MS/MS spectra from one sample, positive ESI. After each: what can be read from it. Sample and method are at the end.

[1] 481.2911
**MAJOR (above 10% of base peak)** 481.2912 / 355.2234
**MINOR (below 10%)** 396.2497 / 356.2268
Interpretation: C28H42NaO5+; most likely C28H42O5 as [M+Na]+. No structure assigned. Likely class: Prenol lipids. Observed at 7.9 min.
Chance of each structure for C28H42O5 [M+Na]+: Chaxine B, CC(C)C(C)C=CC(C)C1CCC2C(=CC(=O)OC3(C)CCC(O)CC3=O)C(=O)CCC21C (0.30); CC(C)C(C)C=CC(C)C1CCC2C(=CC(=O)OC3CCC(C)(O)C(=O)C3)C(=O)CCC21C (0.05); not listed (0.65)
Peak formulas, by exact mass: 355.2234: C21H32NaO3+; 481.2912: precursor

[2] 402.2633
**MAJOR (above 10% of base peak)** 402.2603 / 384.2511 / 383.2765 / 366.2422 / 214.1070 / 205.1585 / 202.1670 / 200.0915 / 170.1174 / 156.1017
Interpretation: Mass differences fit 2 H2O to 366.2422. Fragments with one fitting formula: 170.1174 C9H16NO2+, 156.1017 C8H14NO2+. No confident formula. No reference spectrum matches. Observed at 7.9 min.

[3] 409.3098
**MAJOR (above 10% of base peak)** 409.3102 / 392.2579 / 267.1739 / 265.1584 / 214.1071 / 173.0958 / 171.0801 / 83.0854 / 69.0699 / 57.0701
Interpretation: Ion formula probably C28H41O2+. A better scan would help confirm this. Observed at 8.0 min.
Peak formulas, by exact mass: 57.0701: C4H9+; 69.0699: C5H9+; 83.0854: C6H11+; 171.0801: C12H11O+; 173.0958: C12H13O+; 265.1584: C19H21O+; 267.1739: C19H23O+; 409.3102: precursor

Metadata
Source: Alternaria
Mass spectrometer: Q Exactive
Study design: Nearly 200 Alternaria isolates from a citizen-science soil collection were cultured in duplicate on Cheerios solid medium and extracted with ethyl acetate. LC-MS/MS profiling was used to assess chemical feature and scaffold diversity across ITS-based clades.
Time: 3 weeks
Material: fungal culture extract
Extract: ethyl acetate
Method: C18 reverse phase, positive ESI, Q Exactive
Title: Chemical and Genetic Fungal Diversity
